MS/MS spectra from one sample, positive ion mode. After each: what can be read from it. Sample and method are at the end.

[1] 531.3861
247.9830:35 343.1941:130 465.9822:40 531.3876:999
Ion formula C27H56NaO8+; adduct and structure open. Another ion of the same compound would help confirm this. Observed at 7.4 min.

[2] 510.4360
88.0392:201 89.0597:999 127.0157:38 133.0859:692 134.0894:29 155.0104:87 177.1121:211 183.0423:21 195.1228:34 201.0523:23 239.1495:27 283.1747:724[C12H27O7+] 284.1770:44 293.2310:22 328.2029:24 339.2897:41 385.2718:28 510.4368:30[C27H60NO7+ (precursor)]
Ion formula probably C27H60NO7+. Observed at 7.4 min.

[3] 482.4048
89.0598:999 133.0859:579 177.1122:164 195.1228:39 239.1487:31 283.1748:388[C12H27O7+] 284.1768:22
Likely formula C25H52O7 ([M+NH4]+, ion C25H56NO7+). Class: Organooxygen compounds. Observed at 7.4 min.
Possible structures for C25H52O7 [M+NH4]+ (probability): 27% CCCCCCCCCCCCCOCCOCCOCCOCCOCCOCCO; 8% CCCCCCCCCCCC(C)OCCOCCOCCOCCOCCOCCO (in silico); 65% other

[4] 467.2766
57.0341:36 57.0704:320[C4H9+] 67.0547:70[C5H7+] 69.0703:37 71.0858:311[C5H11+] 81.0701:125[C6H9+] 83.0856:131[C6H11+] 85.1012:171[C6H13+] 95.0855:195[C7H11+] 97.1013:83[C7H13+] 98.9842:230[H4O4P+] 109.1012:143[C8H13+] 123.1168:42[C9H15+] 136.9999:100[C3H6O4P+] 155.0103:683[C3H8O5P+] 211.0358:28 239.2377:32 297.7491:20 313.2735:999[C19H37O3+] 314.2755:187 404.2108:28 419.7521:21 423.1707:21 449.2668:76[C22H42O7P+ (loss of H2O)]
Ion formula probably C22H44O8P+. Class: Glycerophospholipids. Observed at 7.3 min.

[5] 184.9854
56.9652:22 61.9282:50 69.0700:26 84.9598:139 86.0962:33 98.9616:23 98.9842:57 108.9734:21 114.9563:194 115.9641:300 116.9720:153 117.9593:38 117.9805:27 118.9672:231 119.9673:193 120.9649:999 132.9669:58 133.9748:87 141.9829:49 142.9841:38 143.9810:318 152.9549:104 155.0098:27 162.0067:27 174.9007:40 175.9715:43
Reads as inorganic or metal-containing ion. Observed at 7.5 min.

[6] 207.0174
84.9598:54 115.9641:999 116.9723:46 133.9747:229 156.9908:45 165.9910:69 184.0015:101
Reads as inorganic or metal-containing ion. Observed at 7.5 min.

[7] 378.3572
57.0702:25 81.0700:24 89.0597:999 90.0630:62 107.0704:72[C4H11O3+] 119.0856:24 121.1010:21 131.0857:24 133.0859:378 133.1010:59[C10H13+] 134.0894:63 151.0964:708[C6H15O4+] 175.1482:21 189.1646:21 195.1228:324 196.1259:65 203.1796:71[C15H23+] 269.2265:97 287.2356:157
Ion formula probably C21H48NO4+. Observed at 7.4 min.
Possible structures for C21H44O4 [M+NH4]+ (probability): 47% 2-[2-(2-pentadecoxyethoxy)ethoxy]ethanol, CCCCCCCCCCCCCCCOCCOCCOCCO; 53% other

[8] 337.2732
55.0547:222[C4H7+] 57.0340:167[C3H5O+] 57.0703:45[C4H9+] 67.0545:451[C5H7+] 69.0701:315[C5H9+] 71.0495:21 79.0545:123[C6H7+] 81.0700:578[C6H9+] 83.0856:285[C6H11+] 91.0543:34[C7H7+] 93.0699:148[C7H9+] 95.0855:553[C7H11+] 97.0651:45[C6H9O+] 97.1011:151[C7H13+] 105.0700:33[C8H9+] 107.0855:120[C8H11+] 109.1011:314[C8H13+] 111.1162:23 119.0855:47[C9H11+] 121.1012:126[C9H13+] 123.1170:130[C9H15+] 133.1011:83[C10H13+] 135.1168:38[C10H15+] 137.1323:53[C10H17+] 147.1169:39[C11H15+] 149.1332:24[C11H17+] 154.1597:22 163.1481:38[C12H19+] 165.1270:25[C11H17O+] 171.0105:24 176.9842:22 191.0010:41 245.2284:33 263.2366:91[C18H31O+ (loss of C3H6O2)] 281.0852:28 337.2734:999[C21H37O3+ (precursor)]
Probably MG 18:2, C21H38O4, as [M+H-H2O]+. Observed at 7.4 min.

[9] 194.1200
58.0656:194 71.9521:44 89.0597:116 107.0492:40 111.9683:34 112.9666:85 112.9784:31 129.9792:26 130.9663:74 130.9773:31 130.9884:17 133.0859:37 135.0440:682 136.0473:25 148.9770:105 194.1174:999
Small ions: 89.0597 C4H9O2+, 58.0656 C3H8N+. Commonly read as 89.0597 (polyethylene glycol unit), though other structures fit. Observed at 7.5 min.

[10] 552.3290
57.0701:84[C4H9+] 60.0451:69[C2H6NO+] 69.0704:70[C5H9+] 81.0698:81[C6H9+] 83.0854:127[C6H11+] 88.0393:817[C3H6NO2+] 95.0854:124[C7H11+] 95.0962:57 97.1014:86[C7H13+] 98.9843:105[H4O4P+] 106.0497:498[C3H8NO3+] 109.1016:90[C8H13+] 121.1013:97[C9H13+] 135.1162:61[C10H15+] 141.9390:61 155.0105:406[C3H8O5P+] 166.9861:65 173.0206:82[C3H10O6P+] 184.0733:375[C5H15NO4P+] 190.9444:59 226.7651:72 293.2841:80[C20H37O+] 367.3207:999[C23H43O3+] 368.3255:142
A weak lead: LPS 20:1, C26H50NO9P, [M+H]+. Observed at 7.5 min.

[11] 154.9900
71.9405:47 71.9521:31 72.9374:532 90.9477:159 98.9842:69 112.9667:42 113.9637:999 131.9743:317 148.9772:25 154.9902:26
Reads as inorganic or metal-containing ion. Observed at 7.5 min.

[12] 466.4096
57.0704:119[C4H9+] 67.0545:22 71.0858:139[C5H11+] 81.0701:68[C6H9+] 83.0857:26 85.1011:86[C6H13+] 89.0597:928 95.0855:74[C7H11+] 97.1013:46[C7H13+] 98.9843:91 109.1011:56[C8H13+] 133.0859:681 134.0892:23 151.0965:67[C6H15O4+] 155.0105:278 177.1118:127 195.1227:27 239.1488:999[C10H23O6+] 239.2377:26 240.1522:63 313.2730:640 449.2670:51 466.4112:58[C25H56NO6+ (precursor)]
Tentatively CCCCCCCCCCCCCCCOCCOCCOCCOCCOCCO or a related isomer (C25H52O6, [M+NH4]+). Observed at 7.4 min.
Possible structures for C25H52O6 [M+NH4]+ (probability): 56% CCCCCCCCCCCCCCCOCCOCCOCCOCCOCCO; 44% other

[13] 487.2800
93.0701:75[C7H9+] 95.0854:85[C7H11+] 98.9841:153[H4O4P+] 105.0698:64[C8H9+] 127.0153:336[C2H8O4P+] 133.1010:110[C10H13+] 155.0106:102[C3H8O5P+] 183.0412:85[C5H12O5P+] 199.1504:77 203.1803:160[C15H23+] 269.2253:149[C20H29+] 287.2369:287[C20H31O+] 361.2747:329[C23H37O3+] 367.1957:999 368.1964:73 392.1283:72 423.0524:86 466.9206:89
Likely formula C25H43O7P ([M+H]+, ion C25H44O7P+). A better scan would help confirm this. Observed at 7.3 min.
Possible structures for C25H43O7P [M+H]+ (probability): 12% CCCCCC=CCC=CCC=CCC=CCCCC(=O)OCC(O)COP(=O)(O)OCC (in silico); 3% CCCCCC=CCC=CCC=CCC=CCCCC(=O)OC(CO)COP(=O)(O)OCC (in silico); 85% other

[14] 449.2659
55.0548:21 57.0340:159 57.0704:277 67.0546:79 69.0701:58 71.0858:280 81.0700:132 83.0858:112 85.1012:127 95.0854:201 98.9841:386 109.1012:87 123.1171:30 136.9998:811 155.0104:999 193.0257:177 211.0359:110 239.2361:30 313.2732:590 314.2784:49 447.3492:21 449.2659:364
Formula candidates: C22H42O7P+ (score 0.41, explains 97%). Small ions: 109.1012 C8H13+, 95.0854 C7H11+, 85.1012 C6H13+, 83.0858 C6H11+, 81.0700 C6H9+, 71.0858 C5H11+, 69.0701 C5H9+, 67.0546 C5H7+, 57.0704 C4H9+, 57.0340 C3H5O+. Observed at 7.3 min.

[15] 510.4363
57.0375:28 57.0704:49[C4H9+] 59.0496:60[C3H7O+] 69.0702:37 81.0700:45[C6H9+] 89.0598:999 90.0635:39 98.9844:155 127.0159:155 133.0861:657 134.0896:36 155.0106:77 177.1125:204 183.0407:46 195.1212:52 201.0517:54 211.1479:44[C16H19+] 269.2260:50[C20H29+] 283.1750:823[C12H27O7+] 284.1764:266 311.2374:58 339.2914:127 340.2909:52 385.2699:48 426.8413:44 466.4230:39 510.4420:43[C27H60NO7+ (precursor)]
Tentatively CCCCCCCCCCCCCCCOCCOCCOCCOCCOCCOCCO or a related isomer (C27H56O7, [M+NH4]+). Observed at 7.4 min.
Possible structures for C27H56O7 [M+NH4]+ (probability): 51% CCCCCCCCCCCCCCCOCCOCCOCCOCCOCCOCCO; 49% other

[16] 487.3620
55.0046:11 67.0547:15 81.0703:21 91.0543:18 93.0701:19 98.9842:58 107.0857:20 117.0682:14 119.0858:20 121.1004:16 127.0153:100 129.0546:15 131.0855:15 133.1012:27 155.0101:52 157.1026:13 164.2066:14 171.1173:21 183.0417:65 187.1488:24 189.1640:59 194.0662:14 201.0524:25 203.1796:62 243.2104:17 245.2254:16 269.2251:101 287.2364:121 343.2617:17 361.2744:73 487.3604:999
Small ions: 171.1173 C13H15+, 133.1012 C10H13+, 131.0855 C10H11+, 129.0546 C6H9O3+, 119.0858 C9H11+, 107.0857 C8H11+, 93.0701 C7H9+, 91.0543 C7H7+, 81.0703 C6H9+, 67.0547 C5H7+. Observed at 7.4 min.

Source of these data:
Organism: Mus musculus
Acquired on: Q Exactive
Preparation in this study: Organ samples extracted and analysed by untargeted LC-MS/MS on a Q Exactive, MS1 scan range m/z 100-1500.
Sex: female
Material: lung
Project: ABX 3D Mouse Plates 22-28
